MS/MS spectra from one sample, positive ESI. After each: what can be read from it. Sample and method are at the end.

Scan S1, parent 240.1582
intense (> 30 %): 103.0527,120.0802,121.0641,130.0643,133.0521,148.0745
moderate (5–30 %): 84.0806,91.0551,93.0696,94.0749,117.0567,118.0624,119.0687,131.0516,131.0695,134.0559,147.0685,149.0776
Likely Salbutamol, CC(C)(C)NCC(O)c1ccc(O)c(CO)c1 (C13H21NO3, [M+H]+). Observed at 0.3 min.

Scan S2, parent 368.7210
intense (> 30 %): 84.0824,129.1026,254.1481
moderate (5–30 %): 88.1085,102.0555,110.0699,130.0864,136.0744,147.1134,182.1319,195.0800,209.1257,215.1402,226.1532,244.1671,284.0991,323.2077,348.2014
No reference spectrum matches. No confident formula. Small ions: 130.0864 C6H12NO2+, 129.1026 C6H13N2O+, 102.0555 C4H8NO2+. Observed at 2.7 min.

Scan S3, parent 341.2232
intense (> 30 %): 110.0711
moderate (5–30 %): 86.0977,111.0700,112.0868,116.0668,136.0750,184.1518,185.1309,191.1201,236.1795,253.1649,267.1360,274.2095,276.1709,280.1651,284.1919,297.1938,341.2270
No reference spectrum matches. No confident formula. Observed at 2.8 min.

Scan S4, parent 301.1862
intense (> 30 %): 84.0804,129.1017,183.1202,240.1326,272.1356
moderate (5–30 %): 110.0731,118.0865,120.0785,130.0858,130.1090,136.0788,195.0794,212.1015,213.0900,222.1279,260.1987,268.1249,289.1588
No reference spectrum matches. No confident formula. Small ions: 130.0858 C6H12NO2+, 118.0865 C5H12NO2+, 84.0804 C5H10N+. Observed at 2.8 min.

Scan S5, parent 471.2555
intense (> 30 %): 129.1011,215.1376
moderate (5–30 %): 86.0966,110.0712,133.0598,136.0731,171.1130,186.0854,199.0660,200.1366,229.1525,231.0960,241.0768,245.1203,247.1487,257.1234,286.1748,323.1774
Likely formula C20H34N6O7 ([M+H]+, ion C20H35N6O7+). This scan alone may not settle the call. Observed at 2.8 min.
Annotated peaks: 86.0966: C5H12N+; 110.0712: C5H8N3+; 129.1011: C6H13N2O+; 133.0598: C4H9N2O3+; 171.1130: C8H15N2O2+; 215.1376: C10H19N2O3+; 231.0960: C9H15N2O5+; 241.0768: C5H13N4O7+; 257.1234: C10H17N4O4+; 286.1748: C13H24N3O4+

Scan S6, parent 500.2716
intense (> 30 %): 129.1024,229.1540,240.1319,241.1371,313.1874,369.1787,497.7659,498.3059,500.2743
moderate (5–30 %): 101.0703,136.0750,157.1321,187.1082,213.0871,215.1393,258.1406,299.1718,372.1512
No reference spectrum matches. No confident formula. Small ions: 129.1024 C6H13N2O+, 101.0703 C4H9N2O+. Observed at 2.8 min.

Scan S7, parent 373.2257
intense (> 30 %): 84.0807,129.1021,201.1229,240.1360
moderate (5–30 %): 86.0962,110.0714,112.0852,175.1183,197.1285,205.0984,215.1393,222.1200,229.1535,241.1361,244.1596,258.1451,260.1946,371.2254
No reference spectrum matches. No confident formula. Small ions: 129.1021 C6H13N2O+, 86.0962 C5H12N+, 84.0807 C5H10N+. Observed at 2.9 min.

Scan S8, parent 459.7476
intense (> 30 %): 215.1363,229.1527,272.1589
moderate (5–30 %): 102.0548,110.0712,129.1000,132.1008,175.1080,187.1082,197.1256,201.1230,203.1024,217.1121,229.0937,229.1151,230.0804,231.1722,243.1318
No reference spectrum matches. No confident formula. Small ions: 102.0548 C4H8NO2+. Observed at 3.0 min.

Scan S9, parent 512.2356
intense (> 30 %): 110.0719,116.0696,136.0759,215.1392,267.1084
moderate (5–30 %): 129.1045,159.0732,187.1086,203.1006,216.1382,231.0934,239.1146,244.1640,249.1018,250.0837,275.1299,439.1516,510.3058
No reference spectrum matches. No confident formula. Small ions: 136.0759 C8H10NO+, 116.0696 C5H10NO2+. Observed at 3.0 min.

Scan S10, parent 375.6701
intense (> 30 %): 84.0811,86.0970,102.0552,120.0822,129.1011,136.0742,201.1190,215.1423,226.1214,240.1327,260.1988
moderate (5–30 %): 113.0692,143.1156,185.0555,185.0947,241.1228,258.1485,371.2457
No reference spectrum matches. No confident formula. Small ions: 102.0552 C4H8NO2+, 84.0811 C5H10N+. Observed at 3.1 min.

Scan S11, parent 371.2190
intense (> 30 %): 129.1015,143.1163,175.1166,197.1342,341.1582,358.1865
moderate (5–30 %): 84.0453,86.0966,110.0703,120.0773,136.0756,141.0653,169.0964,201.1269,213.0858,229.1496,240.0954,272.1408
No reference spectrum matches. No confident formula. Small ions: 141.0653 C6H9N2O2+, 136.0756 C8H10NO+, 110.0703 C5H8N3+, 86.0966 C5H12N+. Observed at 3.1 min.

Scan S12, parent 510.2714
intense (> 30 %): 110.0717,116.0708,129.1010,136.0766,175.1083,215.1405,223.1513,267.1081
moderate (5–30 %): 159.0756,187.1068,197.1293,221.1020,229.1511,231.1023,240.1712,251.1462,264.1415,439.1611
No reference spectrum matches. No confident formula. Small ions: 159.0756 C6H11N2O3+, 116.0708 C5H10NO2+. Observed at 3.1 min.

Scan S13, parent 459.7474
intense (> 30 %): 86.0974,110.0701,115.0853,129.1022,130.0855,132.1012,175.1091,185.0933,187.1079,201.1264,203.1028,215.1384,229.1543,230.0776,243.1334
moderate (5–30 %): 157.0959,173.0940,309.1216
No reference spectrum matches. No confident formula. Small ions: 129.1022 C6H13N2O+. Observed at 3.1 min.

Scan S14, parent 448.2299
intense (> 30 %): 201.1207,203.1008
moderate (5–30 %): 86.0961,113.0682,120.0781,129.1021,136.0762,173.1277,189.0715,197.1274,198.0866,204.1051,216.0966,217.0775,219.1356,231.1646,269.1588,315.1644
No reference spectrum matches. No confident formula. Small ions: 129.1021 C6H13N2O+, 86.0961 C5H12N+. Observed at 3.1 min.

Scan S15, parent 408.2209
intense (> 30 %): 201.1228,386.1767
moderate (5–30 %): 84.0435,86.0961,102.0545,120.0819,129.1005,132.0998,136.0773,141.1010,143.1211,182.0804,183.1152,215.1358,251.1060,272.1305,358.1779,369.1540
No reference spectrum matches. No confident formula. Small ions: 102.0545 C4H8NO2+, 86.0961 C5H12N+, 84.0435 C4H6NO+. Observed at 3.2 min.

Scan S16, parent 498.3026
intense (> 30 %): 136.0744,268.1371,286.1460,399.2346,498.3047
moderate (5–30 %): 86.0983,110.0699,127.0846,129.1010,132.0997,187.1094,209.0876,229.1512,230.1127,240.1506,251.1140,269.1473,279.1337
Likely formula C22H39N7O6 ([M+H]+, ion C22H40N7O6+). This scan alone may not settle the call. Observed at 3.2 min.
Candidates for C22H39N7O6 [M+H]+, with the chance of each: CC(C)CC(NC(=O)C(CCCNC(=N)N)NC(=O)C1CCC(=O)N1)C(=O)NC(C(=O)O)C(C)C (in silico): 10%; CCC(C)C(NC(=O)C(CCCNC(=N)N)NC(=O)C1CCC(=O)N1)C(=O)NC(C(=O)O)C(C)C (in silico): 4%; other: 86%
Annotated peaks: 129.1010: C6H13N2O+; 136.0744: C8H10NO+; 187.1094: C11H13N3+•; 209.0876: C5H13N4O5+; 230.1127: C9H16N3O4+; 240.1506: C17H20O+•; 251.1140: C11H15N4O3+; 269.1473: C11H19N5O3+•; 279.1337: C14H19N2O4+; 399.2346: C17H31N6O5+ loss of C5H9NO; 498.3047: precursor

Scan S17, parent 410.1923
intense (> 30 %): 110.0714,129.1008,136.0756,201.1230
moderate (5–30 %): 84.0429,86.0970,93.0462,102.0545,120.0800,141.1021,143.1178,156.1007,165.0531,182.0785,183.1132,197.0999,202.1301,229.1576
[M+H]+ of C19H27N3O7; a weak lead is Leu-Asp-Tyr, CC(C)CC(N)C(=O)NC(CC(=O)O)C(=O)NC(Cc1ccc(O)cc1)C(=O)O or something close to it. Class: Polypeptides. Observed at 3.2 min.
Annotated peaks: 86.0970: C5H12N+; 102.0545: C4H8NO2+; 110.0714: C5H8N3+; 120.0800: C8H10N+; 136.0756: C8H10NO+; 141.1021: C7H13N2O+; 143.1178: C7H15N2O+; 156.1007: C8H14NO2+; 165.0531: C7H7N3O2+•; 183.1132: C9H15N2O2+; 201.1230: C9H17N2O3+; 229.1576: C16H21O+

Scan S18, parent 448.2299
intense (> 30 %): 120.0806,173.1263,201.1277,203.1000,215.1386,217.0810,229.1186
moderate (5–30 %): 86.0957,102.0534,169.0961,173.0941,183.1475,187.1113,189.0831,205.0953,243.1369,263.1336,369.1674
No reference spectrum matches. No confident formula. Small ions: 120.0806 C8H10N+, 86.0957 C5H12N+. Observed at 3.2 min.

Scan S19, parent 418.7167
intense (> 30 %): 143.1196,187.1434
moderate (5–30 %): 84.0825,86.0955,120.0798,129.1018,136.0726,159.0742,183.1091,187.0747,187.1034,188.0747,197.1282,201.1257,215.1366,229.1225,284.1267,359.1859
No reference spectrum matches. No confident formula. Small ions: 129.1018 C6H13N2O+, 120.0798 C8H10N+, 86.0955 C5H12N+. Observed at 3.2 min.

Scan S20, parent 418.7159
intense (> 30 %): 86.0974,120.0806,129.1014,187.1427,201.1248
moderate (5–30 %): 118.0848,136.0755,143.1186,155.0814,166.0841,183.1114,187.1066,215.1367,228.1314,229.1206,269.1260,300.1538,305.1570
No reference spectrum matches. No confident formula. Small ions: 155.0814 C7H11N2O2+, 136.0755 C8H10NO+, 120.0806 C8H10N+. Observed at 3.2 min.

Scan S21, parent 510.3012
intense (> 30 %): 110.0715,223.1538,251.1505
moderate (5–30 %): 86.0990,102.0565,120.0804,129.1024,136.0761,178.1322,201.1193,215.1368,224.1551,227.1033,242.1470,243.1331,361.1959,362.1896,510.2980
Likely formula C23H39N7O6 ([M+H]+, ion C23H40N7O6+). Observed at 3.3 min.
Annotated peaks: 110.0715: C5H8N3+; 120.0804: C8H10N+; 129.1024: C6H13N2O+; 136.0761: C8H10NO+; 227.1033: C11H11N6+; 242.1470: C9H18N6O2+•; 243.1331: C11H19N2O4+; 251.1505: C12H19N4O2+; 361.1959: C17H25N6O3+; 362.1896: C13H26N6O6+•; 510.2980: precursor

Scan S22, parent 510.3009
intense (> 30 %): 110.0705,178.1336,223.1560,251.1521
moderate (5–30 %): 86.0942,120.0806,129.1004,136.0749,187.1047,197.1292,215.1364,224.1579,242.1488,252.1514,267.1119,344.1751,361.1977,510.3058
Likely formula C23H39N7O6 ([M+H]+, ion C23H40N7O6+). Observed at 3.3 min.
Annotated peaks: 110.0705: C5H8N3+; 120.0806: C8H10N+; 136.0749: C8H10NO+; 178.1336: C10H16N3+; 223.1560: C13H21NO2+•; 242.1488: C11H20N3O3+; 267.1119: C16H15N2O2+; 361.1977: C17H25N6O3+; 510.3058: precursor

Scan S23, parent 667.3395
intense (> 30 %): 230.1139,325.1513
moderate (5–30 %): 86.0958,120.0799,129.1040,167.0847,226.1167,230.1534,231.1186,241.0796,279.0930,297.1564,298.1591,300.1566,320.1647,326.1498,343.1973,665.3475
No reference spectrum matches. No confident formula. Small ions: 120.0799 C8H10N+, 86.0958 C5H12N+. Observed at 3.3 min.

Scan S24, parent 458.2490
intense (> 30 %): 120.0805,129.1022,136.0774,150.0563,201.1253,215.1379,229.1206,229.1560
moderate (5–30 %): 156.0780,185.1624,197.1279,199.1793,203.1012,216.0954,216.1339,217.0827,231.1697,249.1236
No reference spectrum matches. No confident formula. Small ions: 129.1022 C6H13N2O+, 120.0805 C8H10N+. Observed at 3.3 min.

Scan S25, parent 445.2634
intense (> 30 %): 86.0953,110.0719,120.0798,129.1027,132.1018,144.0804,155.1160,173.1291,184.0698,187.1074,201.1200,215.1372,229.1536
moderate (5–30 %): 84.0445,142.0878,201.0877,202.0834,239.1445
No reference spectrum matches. No confident formula. Small ions: 144.0804 C10H10N+, 132.1018 C6H14NO2+, 120.0798 C8H10N+, 84.0445 C4H6NO+. Observed at 3.4 min.

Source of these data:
Source: Homo sapiens
Instrument: maXis
Run details: extract: ethyl acetate and methanol; method: Bruker maXis Impact II, C18 reversed-phase LC-MS/MS; clinical group: cystic fibrosis; material: sputum
Data set: Longitudinal CF Sputum Samples
Accession: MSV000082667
